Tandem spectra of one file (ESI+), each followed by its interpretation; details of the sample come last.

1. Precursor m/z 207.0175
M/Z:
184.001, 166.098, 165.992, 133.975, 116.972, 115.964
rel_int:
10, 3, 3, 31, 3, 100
Reads as inorganic or metal-containing ion. A better scan would help confirm this. Confidence 0.78. Retention 561 s.

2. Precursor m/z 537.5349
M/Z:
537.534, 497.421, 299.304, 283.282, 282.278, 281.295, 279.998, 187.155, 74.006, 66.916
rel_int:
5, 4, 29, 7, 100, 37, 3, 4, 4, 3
Tentatively N-[2-(hexadecanoylamino)ethyl]hexadecanamide, CCCCCCCCCCCCCCCC(=O)NCCNC(=O)CCCCCCCCCCCCCCC or a related isomer (C34H68N2O2, [M+H]+). Confidence 0.68. Retention 562 s.
Candidates for C34H68N2O2 [M+H]+, with the chance of each: N-[2-(hexadecanoylamino)ethyl]hexadecanamide, CCCCCCCCCCCCCCCC(=O)NCCNC(=O)CCCCCCCCCCCCCCC, p=68%; something else, p=32%
Annotated peaks: 281.295 C18H37N2+; 282.278 C18H36NO+; 537.534 C34H69N2O2+ precursor

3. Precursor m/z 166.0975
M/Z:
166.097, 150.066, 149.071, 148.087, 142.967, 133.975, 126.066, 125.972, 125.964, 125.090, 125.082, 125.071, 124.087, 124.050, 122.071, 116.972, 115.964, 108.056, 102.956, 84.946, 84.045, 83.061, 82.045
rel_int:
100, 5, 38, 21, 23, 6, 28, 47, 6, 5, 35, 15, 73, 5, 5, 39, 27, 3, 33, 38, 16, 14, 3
Ion C8H12N3O+, likely [M+H]+ of C8H11N3O; structure open. Retention 570 s.

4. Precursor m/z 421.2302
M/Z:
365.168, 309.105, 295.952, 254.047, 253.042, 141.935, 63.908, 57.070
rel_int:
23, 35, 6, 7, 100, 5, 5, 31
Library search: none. Formula: undetermined. Losses from the precursor: C4H8 to 365.168. Fragments with one fitting formula: 57.070 C4H9+. Retention 566 s.

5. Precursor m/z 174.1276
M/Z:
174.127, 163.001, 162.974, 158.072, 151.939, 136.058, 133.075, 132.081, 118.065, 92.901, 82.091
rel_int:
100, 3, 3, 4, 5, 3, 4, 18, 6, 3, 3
Ion C12H16N+, likely [M+H]+ of C12H15N; structure open. Retention 566 s.

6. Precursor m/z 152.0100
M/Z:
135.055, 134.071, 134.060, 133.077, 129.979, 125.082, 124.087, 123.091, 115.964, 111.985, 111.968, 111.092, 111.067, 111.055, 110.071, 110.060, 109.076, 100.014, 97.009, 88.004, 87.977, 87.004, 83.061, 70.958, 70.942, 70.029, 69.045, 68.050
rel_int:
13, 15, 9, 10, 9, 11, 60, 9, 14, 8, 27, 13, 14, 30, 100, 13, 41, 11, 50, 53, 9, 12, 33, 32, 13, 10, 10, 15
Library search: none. Formula: undetermined. Fragments with one fitting formula: 70.029 C3H4NO+, 68.050 C4H6N+. Retention 550 s.

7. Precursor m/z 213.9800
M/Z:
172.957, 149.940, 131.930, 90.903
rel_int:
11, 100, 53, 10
Reads as inorganic or metal-containing ion. Confidence 0.80. Retention 559 s.

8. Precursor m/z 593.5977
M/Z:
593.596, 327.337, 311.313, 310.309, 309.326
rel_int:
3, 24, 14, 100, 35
Composition C38H77N2O2+; not identified further. Retention 569 s.

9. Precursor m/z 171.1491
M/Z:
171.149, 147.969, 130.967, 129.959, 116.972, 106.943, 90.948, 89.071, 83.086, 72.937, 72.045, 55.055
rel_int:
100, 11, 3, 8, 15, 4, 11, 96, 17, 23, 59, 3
[M+H]+ of C9H18N2O; best candidate, uncertain: 3-Cyclohexyl-1,1-dimethylurea, CN(C)C(=O)NC1CCCCC1. Confidence 0.59. Retention 566 s.
Candidates for C9H18N2O [M+H]+, with the chance of each: 3-Cyclohexyl-1,1-dimethylurea, CN(C)C(=O)NC1CCCCC1, p=59%; something else, p=41%
Annotated peaks: 72.045 C3H6NO+; 83.086 C6H11+; 89.071 C3H9N2O+; 171.149 C9H19N2O+ precursor

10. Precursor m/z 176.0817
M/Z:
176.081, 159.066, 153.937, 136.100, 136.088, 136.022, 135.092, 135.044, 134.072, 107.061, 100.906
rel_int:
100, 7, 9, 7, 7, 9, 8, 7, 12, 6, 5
Composition C9H10N3O+; not identified further. A better scan would help confirm this. Retention 550 s.

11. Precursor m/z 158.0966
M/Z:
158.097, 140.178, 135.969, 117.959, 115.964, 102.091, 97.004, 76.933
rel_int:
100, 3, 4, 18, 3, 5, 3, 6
Reads as inorganic or metal-containing ion. Confidence 0.80. Retention 570 s.

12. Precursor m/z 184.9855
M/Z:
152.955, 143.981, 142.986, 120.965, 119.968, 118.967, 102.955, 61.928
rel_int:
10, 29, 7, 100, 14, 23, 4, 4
Reads as inorganic or metal-containing ion. Confidence 0.80. Retention 556 s.

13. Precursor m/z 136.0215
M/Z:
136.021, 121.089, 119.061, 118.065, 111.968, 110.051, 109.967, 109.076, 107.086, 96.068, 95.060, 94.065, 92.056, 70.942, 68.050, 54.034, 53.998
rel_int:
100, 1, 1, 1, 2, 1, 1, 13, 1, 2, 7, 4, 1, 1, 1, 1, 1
Ion formula probably C7H6NS+. Retention 551 s.

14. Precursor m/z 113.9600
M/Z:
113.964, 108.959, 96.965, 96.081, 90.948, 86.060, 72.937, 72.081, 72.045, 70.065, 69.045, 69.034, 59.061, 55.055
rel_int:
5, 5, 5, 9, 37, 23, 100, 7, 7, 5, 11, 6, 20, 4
Reads as inorganic or metal-containing ion. Confidence 0.80. Retention 555 s.

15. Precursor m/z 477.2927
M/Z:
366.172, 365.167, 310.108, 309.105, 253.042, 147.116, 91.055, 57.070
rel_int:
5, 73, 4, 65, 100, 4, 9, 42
Ion formula probably C28H43FO3P+. Confidence 0.62. Retention 567 s.
Candidates for C28H42FO3P [M+H]+, with the chance of each: CC(C)(C)c1ccc(OP(=O)(F)Oc2ccc(C(C)(C)C)cc2C(C)(C)C)c(C(C)(C)C)c1, p=49%; something else, p=51%
Annotated peaks: 57.070 C4H9+; 253.042 C12H11FO3P+; 309.105 C16H19FO3P+; 365.167 C20H27FO3P+

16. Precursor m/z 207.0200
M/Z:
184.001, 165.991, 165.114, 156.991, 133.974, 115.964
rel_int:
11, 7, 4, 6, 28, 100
Reads as inorganic or metal-containing ion. A better scan would help confirm this. Confidence 0.78. Retention 549 s.

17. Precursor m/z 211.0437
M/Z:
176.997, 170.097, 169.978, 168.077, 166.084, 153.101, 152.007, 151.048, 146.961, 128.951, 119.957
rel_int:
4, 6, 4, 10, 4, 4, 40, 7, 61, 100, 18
Reads as inorganic or metal-containing ion. Confidence 0.80. Retention 554 s.

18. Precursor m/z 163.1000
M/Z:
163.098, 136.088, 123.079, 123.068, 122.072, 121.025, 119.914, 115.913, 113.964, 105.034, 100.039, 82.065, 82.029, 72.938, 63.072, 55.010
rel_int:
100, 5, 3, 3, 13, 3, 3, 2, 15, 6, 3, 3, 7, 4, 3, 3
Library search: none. Formula: undetermined. Retention 564 s.

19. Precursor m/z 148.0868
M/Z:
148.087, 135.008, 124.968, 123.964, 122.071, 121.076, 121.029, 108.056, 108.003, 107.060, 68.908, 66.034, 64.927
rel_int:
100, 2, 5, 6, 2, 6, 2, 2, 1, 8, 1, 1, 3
Composition C8H10N3+; not identified further. Retention 551 s.

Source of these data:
Organism or sample type: Rattus
MS platform: Q Exactive
Preparation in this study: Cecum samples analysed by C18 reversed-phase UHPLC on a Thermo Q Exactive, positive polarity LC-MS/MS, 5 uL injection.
Material: cecum
Method: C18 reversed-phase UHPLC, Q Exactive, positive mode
Project: SEED - Rat Cecum
